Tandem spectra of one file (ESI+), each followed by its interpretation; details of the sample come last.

spec = Spectrum(SpectrumId=1, SelectedIonMz=548.5048, ChargeState="1+", Ce=32, peakList=[(107.0492, 100, "C7H7O+"), (149.0605, 72, "C9H9O2+"), (167.0709, 31, "C9H11O3+"), (419.3559, 20), (461.2664, 14), (163.1116, 13, "C11H15O+"), (80.9479, 11), (57.0704, 8, "C4H9+"), (71.0858, 6, "C5H11+"), (207.9999, 6)])
ID: Likely Irganox 1076, CCCCCCCCCCCCCCCCCCOC(=O)CCc1cc(C(C)(C)C)c(O)c(C(C)(C)C)c1 or a close isomer (C35H62O3, [M+NH4]+). It comes off at 15.5 min.
Possible structures for C35H62O3 [M+NH4]+ (probability): 0.81 Irganox 1076, CCCCCCCCCCCCCCCCCCOC(=O)CCc1cc(C(C)(C)C)c(O)c(C(C)(C)C)c1; 0.19 not listed

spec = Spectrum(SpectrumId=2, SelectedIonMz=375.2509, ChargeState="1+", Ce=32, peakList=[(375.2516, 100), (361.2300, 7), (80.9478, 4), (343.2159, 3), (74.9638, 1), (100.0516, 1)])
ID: The ion is C21H36NaO4+. This ion alone may not settle the call. It comes off at 15.5 min.

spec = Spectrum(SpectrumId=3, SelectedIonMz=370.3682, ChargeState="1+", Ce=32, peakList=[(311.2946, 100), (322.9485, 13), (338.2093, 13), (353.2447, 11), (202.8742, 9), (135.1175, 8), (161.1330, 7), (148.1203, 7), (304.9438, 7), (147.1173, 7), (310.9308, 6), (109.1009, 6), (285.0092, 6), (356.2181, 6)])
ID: Formula candidates: C23H48NO2+, score 0.67. If right, neutral C23H47NO2, [M+H]+. If C23H48NO2+: peaks explained: 311.2946 C20H39O2+, 161.1330 C12H17+, 147.1173 C11H15+, 135.1175 C10H15+, 109.1009 C8H13+. Mass differences fit C3H9N to 311.2946. The spectrum may be mixed. It comes off at 15.5 min.

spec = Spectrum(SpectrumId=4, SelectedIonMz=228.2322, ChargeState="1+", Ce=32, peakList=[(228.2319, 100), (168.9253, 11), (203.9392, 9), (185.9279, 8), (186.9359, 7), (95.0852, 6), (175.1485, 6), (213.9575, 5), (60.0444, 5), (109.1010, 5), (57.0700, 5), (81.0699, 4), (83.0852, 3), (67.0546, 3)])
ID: The ion is C14H30NO+. This scan alone may not settle the call. The spectrum may be mixed. It comes off at 15.5 min.

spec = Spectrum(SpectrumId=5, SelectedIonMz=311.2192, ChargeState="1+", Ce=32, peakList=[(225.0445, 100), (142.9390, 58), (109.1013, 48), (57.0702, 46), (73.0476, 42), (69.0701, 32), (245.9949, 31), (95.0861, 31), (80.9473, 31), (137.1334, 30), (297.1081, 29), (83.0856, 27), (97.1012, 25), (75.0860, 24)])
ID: By mass alone: 109.1013 C8H13+, 97.1012 C7H13+, 95.0861 C7H11+, 83.0856 C6H11+, 69.0701 C5H9+, 57.0702 C4H9+. It comes off at 15.5 min.

spec = Spectrum(SpectrumId=6, SelectedIonMz=518.3225, ChargeState="1+", Ce=32, peakList=[(146.9820, 100, "C2H5NaO4P+"), (459.2484, 70, "C21H41NaO7P+ (loss of C3H9N)"), (518.3226, 48, "C24H50NNaO7P+ precursor"), (313.2741, 44, "C19H37O3+"), (86.0966, 28, "C5H12N+"), (57.0701, 9, "C4H9+"), (71.0854, 7, "C5H11+"), (85.1011, 7, "C6H13+"), (95.0853, 6, "C7H11+"), (109.1015, 4), (83.0855, 3), (104.1069, 3), (57.0338, 3), (51.0246, 3)])
ID: Probably LPC 16:0, C24H50NO7P, as [M+Na]+. It comes off at 15.5 min.

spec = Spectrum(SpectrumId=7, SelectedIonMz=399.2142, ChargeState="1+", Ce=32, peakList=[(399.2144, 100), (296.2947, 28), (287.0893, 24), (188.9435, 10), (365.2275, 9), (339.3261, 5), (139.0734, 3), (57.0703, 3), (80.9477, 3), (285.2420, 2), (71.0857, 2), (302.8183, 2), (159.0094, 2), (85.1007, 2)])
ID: Mass differences fit H2S to 365.2275. By mass alone: 85.1007 C6H13+, 71.0857 C5H11+, 57.0703 C4H9+. It comes off at 15.5 min.

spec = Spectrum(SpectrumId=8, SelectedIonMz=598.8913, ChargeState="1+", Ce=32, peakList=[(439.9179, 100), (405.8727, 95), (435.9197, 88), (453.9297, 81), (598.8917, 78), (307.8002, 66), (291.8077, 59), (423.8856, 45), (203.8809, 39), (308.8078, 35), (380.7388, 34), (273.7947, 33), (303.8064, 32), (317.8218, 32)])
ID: Reads as inorganic or metal-containing ion. It comes off at 15.5 min.

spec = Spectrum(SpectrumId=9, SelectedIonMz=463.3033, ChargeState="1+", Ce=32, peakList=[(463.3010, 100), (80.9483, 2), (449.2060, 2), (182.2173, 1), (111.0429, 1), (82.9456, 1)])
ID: The ion is C25H44NaO6+. This scan alone may not settle the call. It comes off at 15.5 min.

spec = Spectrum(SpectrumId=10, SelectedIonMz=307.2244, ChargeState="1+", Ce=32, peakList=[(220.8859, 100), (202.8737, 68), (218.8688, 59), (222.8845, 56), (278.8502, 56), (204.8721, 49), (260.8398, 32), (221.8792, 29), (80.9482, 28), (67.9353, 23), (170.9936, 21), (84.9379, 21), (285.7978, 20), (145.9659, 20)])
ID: The ion is C17H32NaO3+. This ion alone may not settle the call. The spectrum may be mixed. It comes off at 15.6 min.

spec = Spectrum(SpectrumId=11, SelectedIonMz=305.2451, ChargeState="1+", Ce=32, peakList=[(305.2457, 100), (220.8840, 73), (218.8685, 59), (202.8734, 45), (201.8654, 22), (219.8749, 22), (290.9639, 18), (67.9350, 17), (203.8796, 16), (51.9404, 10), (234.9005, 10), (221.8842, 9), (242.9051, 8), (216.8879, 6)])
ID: The ion is C18H34NaO2+. This ion alone may not settle the call. Some main peaks are unassigned, so the spectrum may be mixed. The spectrum may be mixed. It comes off at 15.5 min.

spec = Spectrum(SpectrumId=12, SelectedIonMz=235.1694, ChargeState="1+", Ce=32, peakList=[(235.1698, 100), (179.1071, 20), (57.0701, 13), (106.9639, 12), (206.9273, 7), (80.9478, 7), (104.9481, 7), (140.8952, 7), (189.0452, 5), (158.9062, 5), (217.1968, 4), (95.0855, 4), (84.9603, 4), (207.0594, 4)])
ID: The ion is C15H23O2+. The spectrum may be mixed. It comes off at 15.6 min.

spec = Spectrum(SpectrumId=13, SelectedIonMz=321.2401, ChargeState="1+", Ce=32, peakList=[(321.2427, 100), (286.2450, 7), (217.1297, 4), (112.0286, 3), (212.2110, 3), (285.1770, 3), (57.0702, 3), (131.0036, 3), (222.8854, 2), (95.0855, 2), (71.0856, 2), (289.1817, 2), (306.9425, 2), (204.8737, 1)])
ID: By mass alone: 95.0855 C7H11+, 71.0856 C5H11+, 57.0702 C4H9+. It comes off at 15.5 min.

spec = Spectrum(SpectrumId=14, SelectedIonMz=476.2752, ChargeState="1+", Ce=32, peakList=[(313.2736, 100, "C19H37O3+"), (433.2322, 86, "C19H39NaO7P+ (loss of C2H5N)"), (164.0085, 83, "C2H8NNaO4P+"), (120.9663, 83), (107.0493, 62, "C7H7O+"), (476.2761, 42, "C21H44NNaO7P+ precursor"), (149.0596, 32, "C9H9O2+"), (57.0702, 17, "C4H9+"), (71.0857, 15, "C5H11+"), (85.1013, 10, "C6H13+"), (80.9478, 8), (108.0527, 8), (95.0858, 8, "C7H11+"), (163.1130, 7)])
ID: Likely formula C21H44NO7P ([M+Na]+, ion C21H44NNaO7P+). Class: Glycerophospholipids. It comes off at 15.5 min.

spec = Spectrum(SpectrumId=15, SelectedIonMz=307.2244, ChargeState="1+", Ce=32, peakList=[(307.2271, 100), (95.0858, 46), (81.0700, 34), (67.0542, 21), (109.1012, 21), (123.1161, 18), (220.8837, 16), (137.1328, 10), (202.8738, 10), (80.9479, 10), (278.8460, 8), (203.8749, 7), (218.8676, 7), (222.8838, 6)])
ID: By mass alone: 137.1328 C10H17+, 109.1012 C8H13+, 95.0858 C7H11+, 81.0700 C6H9+, 67.0542 C5H7+. The spectrum may be mixed. It comes off at 15.5 min.

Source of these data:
Organism or sample type: Homo sapiens
Acquired on: Thermo Q Exactive HF-X Orbitrap
Material: seminal plasma
Clinical group: low semen quality
Birth outcome: Live birth
Sample metadata: chromatography: Reversed phase; Acquity UPLC HSS T3 C18 (100 x 2.1mm, 1.8um); seminal quality: LSQ
Dataset: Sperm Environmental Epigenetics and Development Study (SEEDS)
